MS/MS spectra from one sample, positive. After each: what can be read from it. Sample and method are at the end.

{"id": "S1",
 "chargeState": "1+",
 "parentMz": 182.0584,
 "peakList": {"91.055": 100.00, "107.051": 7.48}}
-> Best ion formula, uncertain: C10H9NNaO+. Another ion of the same compound would help confirm this. Confidence 0.62. Observed at 22 s.
Annotated peaks: 91.055 = C7H7+ (C3H2NNaO lost)

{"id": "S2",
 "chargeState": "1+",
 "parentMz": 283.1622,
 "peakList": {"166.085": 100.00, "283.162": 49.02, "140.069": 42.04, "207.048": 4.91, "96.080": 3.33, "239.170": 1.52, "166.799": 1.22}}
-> Best ion formula, uncertain: C12H24N2NaO4+. Confidence 0.72. Observed at 23 s.

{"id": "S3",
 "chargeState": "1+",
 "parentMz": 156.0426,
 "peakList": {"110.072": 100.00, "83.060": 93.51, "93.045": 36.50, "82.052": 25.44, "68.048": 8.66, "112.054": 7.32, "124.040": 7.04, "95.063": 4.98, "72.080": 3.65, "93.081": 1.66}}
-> Best ion formula, uncertain: C3H11NO4P+. This scan alone may not settle the call. Some main peaks are unassigned, so the spectrum may be mixed. Observed at 24 s.

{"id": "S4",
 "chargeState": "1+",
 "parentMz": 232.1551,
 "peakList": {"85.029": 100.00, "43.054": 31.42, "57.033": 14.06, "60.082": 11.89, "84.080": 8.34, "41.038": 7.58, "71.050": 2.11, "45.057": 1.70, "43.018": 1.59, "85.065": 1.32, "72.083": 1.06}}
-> Best ion formula, uncertain: C11H22NO4+. This scan alone may not settle the call. Confidence 0.87. Observed at 32 s.
Annotated peaks: 41.038 = C3H5+ (C8H17NO4 lost); 43.054 = C3H7+ (C8H15NO4 lost); 57.033 = C3H5O+ (C8H17NO3 lost); 60.082 = C3H10N+ (C8H12O4 lost); 84.080 = C5H10N+ (C6H12O4 lost); 85.029 = C4H5O2+ (C7H17NO2 lost)

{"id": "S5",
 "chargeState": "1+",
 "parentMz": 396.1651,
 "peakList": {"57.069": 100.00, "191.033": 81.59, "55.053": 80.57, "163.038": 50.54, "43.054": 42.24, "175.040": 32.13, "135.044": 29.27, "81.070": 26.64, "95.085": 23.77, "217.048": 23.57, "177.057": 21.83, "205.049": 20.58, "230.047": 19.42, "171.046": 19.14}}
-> Best ion formula, uncertain: C19H26NO8+. This scan alone may not settle the call. Confidence 0.74. Observed at 123 s.
Annotated peaks: 43.054 = C3H7+; 55.053 = C4H7+; 57.069 = C4H9+; 81.070 = C6H9+; 95.085 = C7H11+; 135.044 = C8H7O2+; 163.038 = C9H7O3+; 175.040 = C10H7O3+; 191.033 = C10H7O4+; 205.049 = C11H9O4+ (C8H17NO4 lost); 217.048 = C12H9O4+ (C7H17NO4 lost)

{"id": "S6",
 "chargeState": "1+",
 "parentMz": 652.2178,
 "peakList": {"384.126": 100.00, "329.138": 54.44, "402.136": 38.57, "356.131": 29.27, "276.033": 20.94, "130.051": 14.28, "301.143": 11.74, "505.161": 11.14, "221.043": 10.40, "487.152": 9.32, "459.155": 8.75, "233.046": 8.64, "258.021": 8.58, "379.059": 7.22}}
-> Ranked ion formulas (unconfirmed): C37H34NO10+ 0.14. Observed at 150 s.

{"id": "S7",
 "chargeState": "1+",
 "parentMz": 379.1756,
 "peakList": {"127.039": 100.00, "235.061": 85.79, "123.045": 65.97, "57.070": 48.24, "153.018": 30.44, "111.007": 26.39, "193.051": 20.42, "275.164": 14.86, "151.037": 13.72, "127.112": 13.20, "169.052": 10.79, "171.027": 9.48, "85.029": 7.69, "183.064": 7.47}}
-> Best ion formula, uncertain: C20H27O7+. Confidence 0.54. Observed at 151 s.
Annotated peaks: 57.070 = C4H9+; 85.029 = C4H5O2+; 111.007 = C5H3O3+; 123.045 = C7H7O2+; 127.039 = C6H7O3+; 127.112 = C8H15O+; 151.037 = C8H7O3+; 153.018 = C7H5O4+; 171.027 = C7H7O5+; 183.064 = C9H11O4+ (C11H16O3 lost); 193.051 = C10H9O4+ (C10H18O3 lost); 235.061 = C12H11O5+ (C8H16O2 lost); 275.164 = C17H23O3+ (C3H4O4 lost)

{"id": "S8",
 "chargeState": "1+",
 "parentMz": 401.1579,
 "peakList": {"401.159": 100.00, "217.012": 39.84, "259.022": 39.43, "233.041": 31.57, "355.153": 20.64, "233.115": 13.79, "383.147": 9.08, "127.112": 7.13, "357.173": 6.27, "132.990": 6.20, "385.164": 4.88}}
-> Ranked ion formulas (unconfirmed): C22H25O7+ 0.62; C20H26NaO7+ 0.33. If C22H25O7+: main product ions: 383.147 C22H23O6+, 357.173 C21H25O5+, 355.153 C21H23O5+, 259.022 C13H7O6+, 233.115 C14H17O3+, 233.041 C12H9O5+, 127.112 C8H15O+. Precursor loses H2O to 383.147, CH2O2 to 355.153. Observed at 152 s.

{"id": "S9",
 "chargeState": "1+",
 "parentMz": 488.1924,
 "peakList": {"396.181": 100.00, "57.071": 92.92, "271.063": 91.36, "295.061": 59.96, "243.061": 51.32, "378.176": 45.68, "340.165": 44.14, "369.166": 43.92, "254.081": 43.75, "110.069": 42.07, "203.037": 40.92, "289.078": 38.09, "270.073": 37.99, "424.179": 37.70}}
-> Precursor loses CH2O2 + H2O to 424.179. Low-mass fragments fit 57.071 C4H9+. Observed at 153 s.

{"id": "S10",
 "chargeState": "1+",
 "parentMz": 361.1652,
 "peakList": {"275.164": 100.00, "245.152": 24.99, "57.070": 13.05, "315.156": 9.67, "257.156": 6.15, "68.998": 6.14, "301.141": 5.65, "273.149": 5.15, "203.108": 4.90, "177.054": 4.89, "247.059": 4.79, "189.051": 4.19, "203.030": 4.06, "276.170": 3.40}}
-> Best ion formula, uncertain: C20H25O6+. Confidence 0.75. Observed at 154 s.
Annotated peaks: 57.070 = C4H9+; 68.998 = C3HO2+; 177.054 = C10H9O3+ (C10H16O3 lost); 203.108 = C13H15O2+ (C7H10O4 lost); 245.152 = C16H21O2+ (C4H4O4 lost); 247.059 = C13H11O5+ (C7H14O lost); 273.149 = C17H21O3+ (C3H4O3 lost); 275.164 = C17H23O3+ (C3H2O3 lost); 301.141 = C18H21O4+ (C2H4O2 lost); 315.156 = C19H23O4+ (CH2O2 lost)

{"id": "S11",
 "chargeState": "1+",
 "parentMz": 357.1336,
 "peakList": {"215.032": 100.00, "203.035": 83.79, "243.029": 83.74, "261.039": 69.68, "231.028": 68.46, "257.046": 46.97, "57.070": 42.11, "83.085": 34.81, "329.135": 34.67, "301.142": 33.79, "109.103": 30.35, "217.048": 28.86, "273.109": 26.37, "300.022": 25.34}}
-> Best ion formula, uncertain: C20H21O6+. This scan alone may not settle the call. Confidence 0.75. Observed at 155 s.
Ranked candidates for C20H20O6 [M+H]+: Kimcuongin, COc1ccc2ccc(=O)oc2c1C(=O)C(OC(=O)C=C(C)C)=C(C)C 0.10; something else 0.90
Annotated peaks: 57.070 = C4H9+; 83.085 = C6H11+; 203.035 = C11H7O4+ (C9H14O2 lost); 215.032 = C12H7O4+ (C8H14O2 lost); 217.048 = C12H9O4+ (C8H12O2 lost); 231.028 = C12H7O5+ (C8H14O lost); 243.029 = C13H7O5+ (C7H14O lost); 257.046 = C14H9O5+ (C6H12O lost); 261.039 = C13H9O6+ (C7H12 lost); 273.109 = C16H17O4+ (C4H4O2 lost); 301.142 = C18H21O4+ (C2O2 lost); 329.135 = C19H21O5+ (CO lost)

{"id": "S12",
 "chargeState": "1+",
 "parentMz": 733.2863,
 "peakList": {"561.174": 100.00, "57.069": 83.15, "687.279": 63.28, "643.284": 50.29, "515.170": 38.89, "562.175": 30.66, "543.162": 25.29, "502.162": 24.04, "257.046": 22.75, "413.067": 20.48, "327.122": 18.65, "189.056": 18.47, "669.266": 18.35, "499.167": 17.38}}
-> Precursor loses CH2O2 to 687.279, CH2O2 + H2O to 669.266. Low-mass fragments fit 57.069 C4H9+. Observed at 156 s.

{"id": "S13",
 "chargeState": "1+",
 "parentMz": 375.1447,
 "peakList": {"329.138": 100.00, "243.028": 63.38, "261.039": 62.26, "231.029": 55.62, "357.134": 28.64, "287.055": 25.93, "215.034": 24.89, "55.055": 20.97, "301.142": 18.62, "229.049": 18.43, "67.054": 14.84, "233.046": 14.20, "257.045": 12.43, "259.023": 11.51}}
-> Likely formula C20H22O7 ([M+H]+, ion C20H23O7+). Confidence 0.89. Observed at 157 s.
Annotated peaks: 55.055 = C4H7+; 67.054 = C5H7+; 215.034 = C12H7O4+ (C8H16O3 lost); 229.049 = C13H9O4+ (C7H14O3 lost); 231.029 = C12H7O5+ (C8H16O2 lost); 233.046 = C12H9O5+ (C8H14O2 lost); 243.028 = C13H7O5+ (C7H16O2 lost); 257.045 = C14H9O5+ (C6H14O2 lost); 259.023 = C13H7O6+ (C7H16O lost); 261.039 = C13H9O6+ (C7H14O lost); 287.055 = C15H11O6+ (C5H12O lost); 301.142 = C18H21O4+ (C2H2O3 lost); 329.138 = C19H21O5+ (CH2O2 lost); 357.134 = C20H21O6+ (H2O lost)

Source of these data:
Source: Penicillium phoeniceum
Mass spectrometer: 6545 Q-TOF LC/MS
Extract: diluted in acetonitrile
Genotype: wild type
Time: 11 days
Medium: CY30
Strain: DTO 259-B9
Dataset: Phoenicin switch: Penicillium atrosanguineum on various growth media dataset 2
Tags: Penicillium, phoenicin
